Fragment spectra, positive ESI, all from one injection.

{"SpectrumId": 1, "ParentMz": 688.5272, "Charge": "1+", "peaks": {"55.0538": [23, "C4H7+"],"57.0337": [100, "C3H5O+"],"57.0690": [59, "C4H9+"],"58.0717": 15,"59.0736": 22,"60.0791": 11,"67.0543": [40, "C5H7+"],"69.0706": [52, "C5H9+"],"70.0730": 17,"71.0848": [53, "C5H11+"],"73.0275": [21, "C3H5O2+"],"81.0682": 14,"83.0861": [20, "C6H11+"],"84.0873": 23,"86.0967": [20, "C5H12N+"],"95.0846": [35, "C7H11+"],"97.0998": 38,"107.0842": 20,"109.1019": [19, "C8H13+"],"111.0785": 15,"111.1157": 24,"124.1193": 11,"132.9843": 12,"166.0498": [12, "C8H8NO3+"],"184.0727": [12, "C5H15NO4P+"],"266.2823": 29,"295.2801": 20,"367.1292": 15}}
Annotation: Tentatively the lipid PE 33:0 (C38H76NO8P, [M+H-H2O]+). tR 4.7 min.

{"SpectrumId": 2, "ParentMz": 688.5272, "Charge": "1+", "peaks": {"55.0537": [46, "C4H7+"],"57.0341": [71, "C3H5O+"],"57.0700": [86, "C4H9+"],"58.0725": 10,"60.0812": [18, "C3H10N+"],"67.0528": 10,"69.0706": [33, "C5H9+"],"71.0856": [100, "C5H11+"],"79.0532": [34, "C6H7+"],"81.0683": 17,"83.0859": [33, "C6H11+"],"84.0801": [16, "C5H10N+"],"84.0917": 18,"85.0998": 13,"86.0968": [50, "C5H12N+"],"89.0611": 12,"93.0686": 24,"95.0847": [33, "C7H11+"],"135.1178": 15,"151.1474": [13, "C11H19+"],"163.1088": 24,"164.0104": [11, "C4H7NO4P+"],"180.1775": 10,"184.0719": [27, "C9H12O4+•"],"200.1108": 14,"216.1651": 11,"226.1528": 23,"294.2782": [27, "C19H36NO+"]}}
Annotation: Composition C38H75NO7P+; not identified further. Likely class: Glycerophospholipids. This scan alone may not settle the call. tR 4.6 min.

{"SpectrumId": 3, "ParentMz": 688.5272, "Charge": "1+", "peaks": {"57.0328": [20, "C3H5O+"],"57.0696": [64, "C4H9+"],"58.0739": 14,"62.0229": [13, "CH4NO2+"],"69.0321": 27,"69.0702": [24, "C5H9+"],"71.0852": [100, "C5H11+"],"73.0278": [13, "C3H5O2+"],"75.0440": [32, "C3H7O2+"],"81.0683": 17,"83.0861": [25, "C6H11+"],"85.1004": [37, "C6H13+"],"86.0964": [14, "C5H12N+"],"89.0589": 14,"95.0835": 12,"96.0881": 14,"97.0642": [13, "C6H9O+"],"109.1014": [15, "C8H13+"],"121.1019": [31, "C9H13+"],"125.1325": [13, "C9H17+"],"135.1152": 11,"139.1067": 10,"184.0729": [16, "C5H15NO4P+"],"219.2067": 12,"234.2365": 10,"303.1593": [9, "C18H23O4+"],"325.2750": [49, "C20H37O3+"],"551.4977": 9}}
Annotation: Composition C38H75NO7P+; not identified further. Likely class: Glycerophospholipids. This scan alone may not settle the call. tR 4.6 min.

{"SpectrumId": 4, "ParentMz": 793.6426, "Charge": "1+", "peaks": {"60.0806": [4, "C3H10N+"],"71.0738": 3,"86.0965": [34, "C5H12N+"],"104.1077": 3,"124.9995": [18, "C2H6O4P+"],"184.0734": [100, "C5H15NO4P+"],"185.0754": 5}}
Annotation: Ion C43H90N2O8P+, likely [M+NH4]+ of C43H86NO8P; structure open. tR 4.6 min.

{"SpectrumId": 5, "ParentMz": 688.5272, "Charge": "1+", "peaks": {"55.0536": [29, "C4H7+"],"57.0336": [92, "C3H5O+"],"57.0700": [56, "C4H9+"],"67.0536": [18, "C5H7+"],"69.0327": [26, "C4H5O+"],"69.0701": [41, "C5H9+"],"71.0854": [100, "C5H11+"],"81.0694": [89, "C6H9+"],"83.0857": [35, "C6H11+"],"85.1007": [13, "C6H13+"],"86.1013": 35,"89.0603": 43,"93.0703": [24, "C7H9+"],"95.0851": [28, "C7H11+"],"97.1018": [47, "C7H13+"],"101.0589": [35, "C5H9O2+"],"104.1067": [29, "C5H14NO+"],"107.0862": [11, "C8H11+"],"109.0983": 14,"110.1026": 28,"111.1177": [15, "C8H15+"],"124.9998": [25, "C2H6O4P+"],"149.1311": 15,"184.0734": [29, "C5H15NO4P+"],"266.2809": 14,"268.2572": 12,"294.2720": 15,"477.0983": 12}}
Annotation: Tentative composition C38H75NO7P+. tR 4.5 min.

{"SpectrumId": 6, "ParentMz": 531.2564, "Charge": "1+", "peaks": {"89.0594": [12, "C4H9O2+"],"103.0395": [6, "C4H7O3+"],"131.0694": [6, "C6H11O3+"],"133.0877": 6,"155.1019": 4,"207.1216": [2, "C9H19O5+"],"267.1749": [4, "C19H23O+"],"269.2333": 3,"270.2393": 3,"270.9846": 4,"301.2796": 3,"347.1864": [1, "C20H27O5+"],"393.2087": [3, "C16H34NaO9+"],"411.3005": 7,"421.2062": 3,"451.2179": 2,"467.2068": 3,"513.4805": 2,"531.2570": [100, "precursor"]}}
Annotation: Tentative composition C27H40NaO9+. tR 4.6 min.

{"SpectrumId": 7, "ParentMz": 688.5272, "Charge": "1+", "peaks": {"55.0542": [47, "C4H7+"],"56.0466": 17,"57.0338": [100, "C3H5O+"],"57.0693": [47, "C4H9+"],"69.0328": [11, "C4H5O+"],"69.0701": [37, "C5H9+"],"70.0740": 15,"71.0850": [98, "C5H11+"],"81.0694": [58, "C6H9+"],"82.0727": 43,"83.0851": [57, "C6H11+"],"84.0798": [22, "C5H10N+"],"85.1002": [12, "C6H13+"],"86.0979": 30,"89.0591": 14,"93.0686": 55,"95.0838": 75,"97.1005": [63, "C7H13+"],"99.0789": 19,"105.0677": 13,"107.0844": 35,"125.0956": [21, "C8H13O+"],"130.0653": [12, "C9H8N+"],"136.0134": 10,"153.1269": [12, "C10H17O+"],"266.2856": 14,"363.0981": 11,"529.3560": 9}}
Annotation: Tentative composition C38H75NO7P+. tR 4.6 min.

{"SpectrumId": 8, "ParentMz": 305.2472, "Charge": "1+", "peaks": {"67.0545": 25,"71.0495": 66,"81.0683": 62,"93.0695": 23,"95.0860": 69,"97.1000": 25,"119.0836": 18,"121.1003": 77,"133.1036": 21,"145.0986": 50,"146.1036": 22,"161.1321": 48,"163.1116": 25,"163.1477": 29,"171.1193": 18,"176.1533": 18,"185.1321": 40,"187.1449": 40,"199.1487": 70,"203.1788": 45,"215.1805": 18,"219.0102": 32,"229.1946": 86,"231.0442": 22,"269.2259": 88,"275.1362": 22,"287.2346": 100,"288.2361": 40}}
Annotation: Composition C20H33O2+; not identified further. tR 4.6 min.

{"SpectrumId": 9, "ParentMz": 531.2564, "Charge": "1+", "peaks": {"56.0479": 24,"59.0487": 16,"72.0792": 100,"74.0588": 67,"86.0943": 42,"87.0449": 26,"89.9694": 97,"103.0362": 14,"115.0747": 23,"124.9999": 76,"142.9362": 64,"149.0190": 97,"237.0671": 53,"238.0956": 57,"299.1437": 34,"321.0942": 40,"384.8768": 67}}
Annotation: Tentative composition C27H40NaO9+. This scan alone may not settle the call. Some main peaks are unassigned, so the spectrum may be mixed. tR 4.6 min.

{"SpectrumId": 10, "ParentMz": 437.1930, "Charge": "1+", "peaks": {"57.0693": [98, "C4H9+"],"89.0587": 100,"96.0424": 30,"97.0759": 42,"102.0898": 44,"124.9922": 51,"160.0732": 30,"178.0965": 58,"193.1571": [17, "C11H22NaO+"],"208.1081": [12, "C12H16O3+•"],"209.1327": [43, "C16H17+"],"265.1805": [21, "C16H25O3+"],"274.1770": 24,"356.1590": 9,"403.4330": 23,"437.1947": [62, "precursor"]}}
Annotation: Composition C24H30NaO6+; not identified further. This scan alone may not settle the call. tR 4.6 min.

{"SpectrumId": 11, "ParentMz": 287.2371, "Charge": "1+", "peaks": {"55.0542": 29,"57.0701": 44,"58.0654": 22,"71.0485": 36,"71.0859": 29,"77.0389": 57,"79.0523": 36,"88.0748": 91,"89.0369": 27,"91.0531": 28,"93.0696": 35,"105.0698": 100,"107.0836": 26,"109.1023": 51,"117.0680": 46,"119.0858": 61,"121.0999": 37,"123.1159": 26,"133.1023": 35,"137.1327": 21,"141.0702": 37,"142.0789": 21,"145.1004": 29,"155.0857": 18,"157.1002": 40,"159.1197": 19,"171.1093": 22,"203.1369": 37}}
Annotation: By mass alone: 157.1002 C12H13+, 145.1004 C11H13+, 137.1327 C10H17+, 123.1159 C9H15+, 119.0858 C9H11+, 105.0698 C8H9+, 93.0696 C7H9+, 77.0389 C6H5+, 71.0859 C5H11+, 58.0654 C3H8N+, 57.0701 C4H9+, 55.0542 C4H7+. Formula: undetermined. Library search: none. tR 4.7 min.

{"SpectrumId": 12, "ParentMz": 688.5272, "Charge": "1+", "peaks": {"55.0541": [36, "C4H7+"],"57.0336": [75, "C3H5O+"],"57.0691": [63, "C4H9+"],"67.0542": [26, "C5H7+"],"69.0702": [61, "C5H9+"],"71.0854": [57, "C5H11+"],"74.0675": 20,"75.0434": [47, "C3H7O2+"],"81.0685": 24,"83.0857": [28, "C6H11+"],"85.1012": [29, "C6H13+"],"93.0701": [53, "C7H9+"],"97.0655": [37, "C6H9O+"],"97.1013": [60, "C7H13+"],"121.1003": [31, "C9H13+"],"125.0953": [17, "C8H13O+"],"135.1158": [100, "C10H15+"],"154.1186": 23,"155.1050": 26,"163.1475": [26, "C12H19+"],"184.0712": 34,"233.2267": [46, "C17H29+"],"234.2295": 40,"251.2339": 19,"266.2833": [37, "C18H36N+"],"312.2603": 18,"325.2721": [68, "C20H37O3+"],"326.2737": 18}}
Annotation: Ion C38H75NO7P+, likely [M+H]+ of C38H74NO7P; structure open. This scan alone may not settle the call. tR 4.6 min.

{"SpectrumId": 13, "ParentMz": 815.6217, "Charge": "1+", "peaks": {"57.0702": [10, "C4H9+"],"71.0718": 12,"71.0858": [34, "C5H11+"],"84.0800": [8, "C5H10N+"],"85.1013": [13, "C6H13+"],"86.0966": [57, "C5H12N+"],"89.0584": 14,"97.0997": 8,"123.1162": [8, "C9H15+"],"146.9815": [55, "C2H5NaO4P+"],"184.0729": 71,"185.9568": 7,"206.0541": [9, "C5H14NNaO4P+"],"348.7554": 7,"445.2539": 14,"611.5437": 12,"631.5051": 7,"632.5596": 100,"633.5169": 16,"633.5616": 27,"634.5432": 10,"756.4960": 9,"756.5526": [36, "C40H80NNaO8P+ (C3H9N lost)"],"757.2078": 7,"757.5104": 30,"757.5471": [28, "C39H79N2NaO8P+ (C4H10 lost)"],"758.5186": 23,"759.5226": 8}}
Annotation: Tentative composition C43H89N2NaO8P+. Another ion of the same compound would help confirm this. tR 4.6 min.

{"SpectrumId": 14, "ParentMz": 437.1930, "Charge": "1+", "peaks": {"58.0649": 25,"71.0857": [100, "C5H11+"],"99.0059": [11, "C2H4NaO3+"],"185.0615": 54,"218.9997": 12,"236.1285": 10,"255.8547": 27,"261.0717": [38, "C12H14NaO5+"],"295.2762": 5,"309.1359": 9,"313.1079": [11, "C18H17O5+"],"331.9972": 8,"339.1842": 15,"352.1718": 14,"354.1822": [36, "C22H26O4+•"],"370.2105": 12,"437.1877": 22}}
Annotation: Tentative composition C24H30NaO6+. This scan alone may not settle the call. tR 4.6 min.
Candidates for C24H30O6 [M+Na]+, with the chance of each: Eplerenone, COC(=O)C1CC2=CC(=O)CCC2(C)C23OC2CC2(C)C(CCC24CCC(=O)O4)C13: 0.13; not listed: 0.87

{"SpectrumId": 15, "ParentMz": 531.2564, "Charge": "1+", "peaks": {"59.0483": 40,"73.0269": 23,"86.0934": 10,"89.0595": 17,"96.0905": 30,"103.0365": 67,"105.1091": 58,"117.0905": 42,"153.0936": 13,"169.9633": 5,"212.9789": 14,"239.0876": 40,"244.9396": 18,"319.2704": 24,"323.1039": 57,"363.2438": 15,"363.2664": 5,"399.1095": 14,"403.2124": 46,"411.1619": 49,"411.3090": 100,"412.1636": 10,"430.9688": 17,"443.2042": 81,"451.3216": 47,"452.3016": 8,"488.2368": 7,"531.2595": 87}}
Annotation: Tentative composition C27H40NaO9+. tR 4.6 min.

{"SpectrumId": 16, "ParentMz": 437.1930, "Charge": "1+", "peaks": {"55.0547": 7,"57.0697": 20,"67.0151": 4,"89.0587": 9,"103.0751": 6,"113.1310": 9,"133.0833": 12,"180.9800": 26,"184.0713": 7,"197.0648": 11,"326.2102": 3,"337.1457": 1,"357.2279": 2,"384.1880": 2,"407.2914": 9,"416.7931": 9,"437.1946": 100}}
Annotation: Composition C24H30NaO6+; not identified further. This scan alone may not settle the call. tR 4.6 min.

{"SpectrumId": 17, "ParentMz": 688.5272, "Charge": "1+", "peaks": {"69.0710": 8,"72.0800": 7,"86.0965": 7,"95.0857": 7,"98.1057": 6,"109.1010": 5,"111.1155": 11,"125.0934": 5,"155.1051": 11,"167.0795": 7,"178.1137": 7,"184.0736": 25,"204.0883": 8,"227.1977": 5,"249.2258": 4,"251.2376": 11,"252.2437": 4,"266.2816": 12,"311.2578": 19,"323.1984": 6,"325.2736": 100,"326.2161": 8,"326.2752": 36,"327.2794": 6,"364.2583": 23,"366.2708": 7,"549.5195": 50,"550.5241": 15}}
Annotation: Composition C38H75NO7P+; not identified further. tR 4.6 min.

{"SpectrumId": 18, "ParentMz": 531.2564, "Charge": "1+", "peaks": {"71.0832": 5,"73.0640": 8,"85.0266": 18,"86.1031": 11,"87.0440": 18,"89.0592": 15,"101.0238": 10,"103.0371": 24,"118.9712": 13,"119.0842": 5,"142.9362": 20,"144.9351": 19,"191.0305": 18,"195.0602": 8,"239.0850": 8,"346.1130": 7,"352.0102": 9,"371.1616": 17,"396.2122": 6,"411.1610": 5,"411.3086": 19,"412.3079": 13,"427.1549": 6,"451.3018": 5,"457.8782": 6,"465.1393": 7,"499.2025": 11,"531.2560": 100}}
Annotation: Tentative composition C27H40NaO9+. tR 4.6 min.

{"SpectrumId": 19, "ParentMz": 437.1930, "Charge": "1+", "peaks": {"57.0687": 85,"71.0482": [46, "C4H7O+"],"71.0857": [100, "C5H11+"],"81.0683": 32,"99.0092": 21,"118.9189": 43,"135.9211": 42,"185.1080": 5,"194.1087": [53, "C15H14+•"],"238.1391": 12,"299.1068": [48, "C21H15O2+"]}}
Annotation: Tentative composition C24H30NaO6+. tR 4.6 min.

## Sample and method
Organism: Tunicata
Instrument: 6545 Q-TOF LC/MS
Preparation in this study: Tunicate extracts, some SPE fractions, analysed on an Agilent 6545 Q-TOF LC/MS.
Material: tunicate
Method: Agilent 6545 Q-TOF LC/MS
Dataset: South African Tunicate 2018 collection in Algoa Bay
Keywords: tunicate, Didemnum, lissoclinum, Proteobacteria, Natural Product, South African
